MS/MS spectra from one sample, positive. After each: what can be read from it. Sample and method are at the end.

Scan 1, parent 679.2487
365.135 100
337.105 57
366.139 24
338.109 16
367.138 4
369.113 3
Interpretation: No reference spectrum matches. Ranked ion formulas (unconfirmed): C29H43O18+ (score 0.29, explains 100%). Elutes at 0.8 min.

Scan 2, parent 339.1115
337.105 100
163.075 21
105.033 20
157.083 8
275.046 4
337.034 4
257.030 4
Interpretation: [M+Na]+ of C18H18O5; best candidate, uncertain: Diethylene glycol dibenzoate, O=C(OCCOCCOC(=O)c1ccccc1)c1ccccc1. What was isolated is the M+2 isotope of that ion. Elutes at 0.9 min.

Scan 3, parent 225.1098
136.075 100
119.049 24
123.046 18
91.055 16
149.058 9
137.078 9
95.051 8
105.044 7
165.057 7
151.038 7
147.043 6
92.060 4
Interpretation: Tentative composition C10H18NaO4+. The call may need more than this one scan. Some main peaks are unassigned, so the spectrum may be mixed. Elutes at 1.1 min.

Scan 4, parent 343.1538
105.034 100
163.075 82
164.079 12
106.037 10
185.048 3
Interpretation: [M+H]+ of C20H22O5; best candidate, uncertain: Di(propylene glycol) dibenzoate, CC(COCC(C)OC(=O)c1ccccc1)OC(=O)c1ccccc1. Class: Benzene and substituted derivatives. Elutes at 1.2 min.
Annotated peaks: 163.075 C10H11O2+ | 105.034 C7H5O+
Possible structures for C20H22O5 [M+H]+ (probability): Di(propylene glycol) dibenzoate, CC(COCC(C)OC(=O)c1ccccc1)OC(=O)c1ccccc1 (0.61) | 2-(2-benzoyloxypropoxy)propyl benzoate, CC(COC(=O)c1ccccc1)OCC(C)OC(=O)c1ccccc1 (0.11) | 3-(3-benzoyloxypropoxy)propyl benzoate, O=C(OCCCOCCCOC(=O)c1ccccc1)c1ccccc1 (0.10) | 2-(1-benzoyloxypropan-2-yloxy)propyl benzoate, CC(COC(=O)c1ccccc1)OC(C)COC(=O)c1ccccc1 (0.09) | none of these (0.09)

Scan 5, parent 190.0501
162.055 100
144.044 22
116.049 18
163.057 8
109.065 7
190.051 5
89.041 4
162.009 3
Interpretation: Likely Kynurenic acid, O=C(O)c1cc(=O)c2ccccc2[nH]1 (C10H7NO3, [M+H]+). Elutes at 1.3 min.
Annotated peaks: 190.051 precursor | 162.055 C9H8NO2+ | 144.044 C9H6NO+ | 116.049 C8H6N+ | 89.041 C7H5+
Possible structures for C10H7NO3 [M+H]+ (probability): Kynurenic acid, O=C(O)c1cc(=O)c2ccccc2[nH]1 (0.79) | 8-hydroxy-2-quinolinecarboxylic acid, O=C(O)c1ccc2cccc(O)c2n1 (0.05) | none of these (0.16)

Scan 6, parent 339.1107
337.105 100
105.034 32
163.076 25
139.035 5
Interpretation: [M+Na]+ of C18H18O5; best candidate, uncertain: Diethylene glycol dibenzoate, O=C(OCCOCCOC(=O)c1ccccc1)c1ccccc1. What was isolated is the M+2 isotope of that ion. Elutes at 1.6 min.

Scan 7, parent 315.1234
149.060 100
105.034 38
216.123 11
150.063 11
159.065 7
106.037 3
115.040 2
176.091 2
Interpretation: [M+H]+ of C18H18O5; best candidate, uncertain: Diethylene glycol dibenzoate, O=C(OCCOCCOC(=O)c1ccccc1)c1ccccc1. Elutes at 1.6 min.
Annotated peaks: 159.065 C7H11O4+ | 149.060 C9H9O2+ | 105.034 C7H5O+
Possible structures for C18H18O5 [M+H]+ (probability): Diethylene glycol dibenzoate, O=C(OCCOCCOC(=O)c1ccccc1)c1ccccc1 (0.56) | none of these (0.44)

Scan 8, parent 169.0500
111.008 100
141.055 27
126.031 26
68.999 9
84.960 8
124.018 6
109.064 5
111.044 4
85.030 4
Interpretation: [M+H]+ of C8H8O4; best candidate, uncertain: 2,6-Dimethoxyquinone, COC1=CC(=O)C=C(OC)C1=O. Class: Organooxygen compounds. Elutes at 1.7 min.
Annotated peaks: 141.055 C7H9O3+ | 111.044 C6H7O2+ | 111.008 C5H3O3+ | 68.999 C3HO2+
Possible structures for C8H8O4 [M+H]+ (probability): 2,6-Dimethoxyquinone, COC1=CC(=O)C=C(OC)C1=O (0.60) | 2,5-Dimethoxy-1,4-benzoquinone, COC1=CC(=O)C(OC)=CC1=O (0.14) | 4,5-dimethoxycyclohexa-3,5-diene-1,2-dione, COC1=CC(=O)C(=O)C=C1OC (0.05) | 3,5-dimethoxycyclohexa-3,5-diene-1,2-dione, COC1=CC(=O)C(=O)C(OC)=C1 (0.04) | none of these (0.17)

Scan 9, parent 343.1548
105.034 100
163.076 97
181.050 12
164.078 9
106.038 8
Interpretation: [M+H]+ of C20H22O5; best candidate, uncertain: Di(propylene glycol) dibenzoate, CC(COCC(C)OC(=O)c1ccccc1)OC(=O)c1ccccc1. Elutes at 1.8 min.
Annotated peaks: 181.050 C9H9O4+ | 163.076 C10H11O2+ | 105.034 C7H5O+
Possible structures for C20H22O5 [M+H]+ (probability): Di(propylene glycol) dibenzoate, CC(COCC(C)OC(=O)c1ccccc1)OC(=O)c1ccccc1 (0.61) | 2-(2-benzoyloxypropoxy)propyl benzoate, CC(COC(=O)c1ccccc1)OCC(C)OC(=O)c1ccccc1 (0.11) | 3-(3-benzoyloxypropoxy)propyl benzoate, O=C(OCCCOCCCOC(=O)c1ccccc1)c1ccccc1 (0.10) | 2-(1-benzoyloxypropan-2-yloxy)propyl benzoate, CC(COC(=O)c1ccccc1)OC(C)COC(=O)c1ccccc1 (0.09) | none of these (0.09)

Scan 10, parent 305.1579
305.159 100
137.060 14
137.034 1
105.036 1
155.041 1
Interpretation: Likely Hexaethylene glycol, OCCOCCOCCOCCOCCOCCO (C12H26O7, [M+Na]+). This ion alone may not settle the call. Elutes at 2.0 min.
Annotated peaks: 305.159 precursor | 137.060 C8H9O2+

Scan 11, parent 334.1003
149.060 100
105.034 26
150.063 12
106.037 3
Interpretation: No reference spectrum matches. No confident formula. Elutes at 2.1 min.

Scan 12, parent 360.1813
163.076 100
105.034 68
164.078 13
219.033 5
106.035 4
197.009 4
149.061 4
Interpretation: [M+NH4]+ of C20H22O5; best candidate, uncertain: Di(propylene glycol) dibenzoate, CC(COCC(C)OC(=O)c1ccccc1)OC(=O)c1ccccc1. Class: Benzene and substituted derivatives. Elutes at 2.2 min.
Annotated peaks: 163.076 C10H11O2+ | 149.061 C9H9O2+ | 105.034 C7H5O+
Possible structures for C20H22O5 [M+NH4]+ (probability): Di(propylene glycol) dibenzoate, CC(COCC(C)OC(=O)c1ccccc1)OC(=O)c1ccccc1 (0.63) | 2-(2-benzoyloxypropoxy)propyl benzoate, CC(COC(=O)c1ccccc1)OCC(C)OC(=O)c1ccccc1 (0.14) | 2-(1-benzoyloxypropan-2-yloxy)propyl benzoate, CC(COC(=O)c1ccccc1)OC(C)COC(=O)c1ccccc1 (0.06) | 3-(3-benzoyloxypropoxy)propyl benzoate, O=C(OCCCOCCCOC(=O)c1ccccc1)c1ccccc1 (0.04) | none of these (0.13)

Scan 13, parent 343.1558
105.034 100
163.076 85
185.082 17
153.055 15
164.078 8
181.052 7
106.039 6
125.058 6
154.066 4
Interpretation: [M+H]+ of C20H22O5; best candidate, uncertain: Di(propylene glycol) dibenzoate, CC(COCC(C)OC(=O)c1ccccc1)OC(=O)c1ccccc1. Class: Benzene and substituted derivatives. Elutes at 2.3 min.
Annotated peaks: 185.082 C9H13O4+ | 163.076 C10H11O2+ | 153.055 C8H9O3+ | 125.058 C7H9O2+ | 105.034 C7H5O+
Possible structures for C20H22O5 [M+H]+ (probability): Di(propylene glycol) dibenzoate, CC(COCC(C)OC(=O)c1ccccc1)OC(=O)c1ccccc1 (0.59) | 2-(2-benzoyloxypropoxy)propyl benzoate, CC(COC(=O)c1ccccc1)OCC(C)OC(=O)c1ccccc1 (0.11) | 3-(3-benzoyloxypropoxy)propyl benzoate, O=C(OCCCOCCCOC(=O)c1ccccc1)c1ccccc1 (0.10) | 2-(1-benzoyloxypropan-2-yloxy)propyl benzoate, CC(COC(=O)c1ccccc1)OC(C)COC(=O)c1ccccc1 (0.09) | none of these (0.11)

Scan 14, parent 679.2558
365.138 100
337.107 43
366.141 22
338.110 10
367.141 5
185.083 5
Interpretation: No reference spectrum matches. Ranked ion formulas (unconfirmed): C40H39O10+ (score 0.20, explains 97%); C33H43O15+ (score 0.17, explains 100%). Elutes at 2.3 min.

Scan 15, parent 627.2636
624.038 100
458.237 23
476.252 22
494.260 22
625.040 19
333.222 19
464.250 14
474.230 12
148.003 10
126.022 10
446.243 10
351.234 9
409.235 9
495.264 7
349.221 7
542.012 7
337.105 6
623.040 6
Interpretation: C26H47N2O11S2+; most likely C26H43NO11S2 as [M+NH4]+. No structure assigned. This ion alone may not settle the call. Elutes at 2.4 min.
Annotated peaks: 126.022 C2H8NO3S+

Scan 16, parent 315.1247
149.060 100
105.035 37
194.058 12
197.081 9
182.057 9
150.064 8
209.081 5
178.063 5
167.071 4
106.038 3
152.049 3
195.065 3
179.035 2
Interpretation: Likely Diethylene glycol dibenzoate, O=C(OCCOCCOC(=O)c1ccccc1)c1ccccc1 (C18H18O5, [M+H]+). Class: Benzene and substituted derivatives. Elutes at 2.5 min.
Annotated peaks: 209.081 C11H13O4+ (*OCCOCCOC(=O)c1ccccc1) | 197.081 C10H13O4+ | 167.071 C9H11O3+ (*OCCOC(=O)c1ccccc1) | 149.060 C9H9O2+ (*CCOC(=O)c1ccccc1) | 105.035 C7H5O+ benzoyl
Possible structures for C18H18O5 [M+H]+ (probability): Diethylene glycol dibenzoate, O=C(OCCOCCOC(=O)c1ccccc1)c1ccccc1 (0.86) | none of these (0.14)

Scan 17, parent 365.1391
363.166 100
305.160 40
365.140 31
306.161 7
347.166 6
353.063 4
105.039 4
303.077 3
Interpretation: Tentative composition C20H22NaO5+. This ion alone may not settle the call. Some main peaks are unassigned, so the spectrum may be mixed. Elutes at 2.7 min.

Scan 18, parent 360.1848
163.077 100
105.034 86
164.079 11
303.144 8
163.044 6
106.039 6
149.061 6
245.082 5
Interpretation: [M+NH4]+ of C20H22O5; best candidate, uncertain: Di(propylene glycol) dibenzoate, CC(COCC(C)OC(=O)c1ccccc1)OC(=O)c1ccccc1. Class: Benzene and substituted derivatives. Elutes at 2.7 min.
Annotated peaks: 245.082 C14H13O4+ | 163.077 C10H11O2+ | 149.061 C9H9O2+ | 105.034 C7H5O+
Possible structures for C20H22O5 [M+NH4]+ (probability): Di(propylene glycol) dibenzoate, CC(COCC(C)OC(=O)c1ccccc1)OC(=O)c1ccccc1 (0.62) | 2-(2-benzoyloxypropoxy)propyl benzoate, CC(COC(=O)c1ccccc1)OCC(C)OC(=O)c1ccccc1 (0.14) | 2-(1-benzoyloxypropan-2-yloxy)propyl benzoate, CC(COC(=O)c1ccccc1)OC(C)COC(=O)c1ccccc1 (0.06) | 3-(3-benzoyloxypropoxy)propyl benzoate, O=C(OCCCOCCCOC(=O)c1ccccc1)c1ccccc1 (0.04) | none of these (0.14)

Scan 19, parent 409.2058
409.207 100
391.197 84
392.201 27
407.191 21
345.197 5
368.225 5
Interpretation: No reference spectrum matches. Ranked ion formulas (unconfirmed): C25H30ClN2O+ (score 0.33, explains 90%); C17H30N4NaO6+ (score 0.15, explains 90%). Losses from the precursor: H2O to 391.197. Elutes at 2.7 min.

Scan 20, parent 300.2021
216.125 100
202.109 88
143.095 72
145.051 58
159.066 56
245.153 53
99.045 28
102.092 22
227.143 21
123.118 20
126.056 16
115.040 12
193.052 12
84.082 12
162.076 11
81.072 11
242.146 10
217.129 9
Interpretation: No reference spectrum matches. No confident formula. By mass alone: 123.118 C9H15+, 84.082 C5H10N+. Elutes at 2.9 min.

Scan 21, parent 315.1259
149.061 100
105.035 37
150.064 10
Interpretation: [M+H]+ of C18H18O5; probably Diethylene glycol dibenzoate, O=C(OCCOCCOC(=O)c1ccccc1)c1ccccc1 or a near isomer. Elutes at 2.9 min.
Annotated peaks: 149.061 C9H9O2+ | 105.035 C7H5O+
Possible structures for C18H18O5 [M+H]+ (probability): Diethylene glycol dibenzoate, O=C(OCCOCCOC(=O)c1ccccc1)c1ccccc1 (0.48) | none of these (0.52)

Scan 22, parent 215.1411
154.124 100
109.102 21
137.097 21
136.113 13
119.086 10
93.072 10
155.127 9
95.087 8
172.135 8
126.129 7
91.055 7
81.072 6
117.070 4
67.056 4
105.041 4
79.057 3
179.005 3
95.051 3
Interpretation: Tentative composition C10H19N2O3+. Elutes at 2.9 min.
Annotated peaks: 172.135 C9H18NO2+ | 154.124 C9H16NO+ | 137.097 C9H13O+ | 136.113 C9H14N+ | 126.129 C8H16N+ | 119.086 C9H11+ | 117.070 C9H9+ | 109.102 C8H13+ | 95.087 C7H11+ | 93.072 C7H9+ | 91.055 C7H7+
Possible structures for C10H18N2O3 [M+H]+ (probability): 2-[1-[(carbamoylamino)methyl]cyclohexyl]acetic acid, NC(=O)NCC1(CC(=O)O)CCCCC1 (0.23) | none of these (0.77)

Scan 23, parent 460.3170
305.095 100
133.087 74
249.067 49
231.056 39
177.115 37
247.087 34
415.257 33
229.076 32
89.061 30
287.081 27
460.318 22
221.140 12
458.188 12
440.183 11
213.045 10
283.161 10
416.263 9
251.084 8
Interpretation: Tentative composition C20H46NO10+. A better scan would help confirm this. Some main peaks are unassigned, so the spectrum may be mixed. Elutes at 3.0 min.

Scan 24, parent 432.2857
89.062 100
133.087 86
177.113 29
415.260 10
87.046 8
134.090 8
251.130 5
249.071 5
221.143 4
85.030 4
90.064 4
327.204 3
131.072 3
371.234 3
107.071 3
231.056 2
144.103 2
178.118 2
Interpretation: Likely Nonaethylene glycol, OCCOCCOCCOCCOCCOCCOCCOCCOCCO (C18H38O10, [M+NH4]+). Elutes at 3.0 min.
Annotated peaks: 177.113 C8H17O4+ (*CCOCCOCCOCCO) | 133.087 C6H13O3+ (*CCOCCOCCO) | 89.062 C4H9O2+ (*CCOCCO) | 87.046 C4H7O2+
Possible structures for C18H38O10 [M+NH4]+ (probability): Nonaethylene glycol, OCCOCCOCCOCCOCCOCCOCCOCCOCCO (0.87) | none of these (0.13)

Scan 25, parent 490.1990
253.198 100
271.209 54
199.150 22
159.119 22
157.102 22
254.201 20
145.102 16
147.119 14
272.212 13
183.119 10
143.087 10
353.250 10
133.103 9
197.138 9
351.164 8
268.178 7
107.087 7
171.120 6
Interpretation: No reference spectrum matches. No confident formula. By mass alone: 107.087 C8H11+. Elutes at 3.0 min.

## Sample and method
Sample origin: Homo sapiens
Acquired on: maXis
Preparation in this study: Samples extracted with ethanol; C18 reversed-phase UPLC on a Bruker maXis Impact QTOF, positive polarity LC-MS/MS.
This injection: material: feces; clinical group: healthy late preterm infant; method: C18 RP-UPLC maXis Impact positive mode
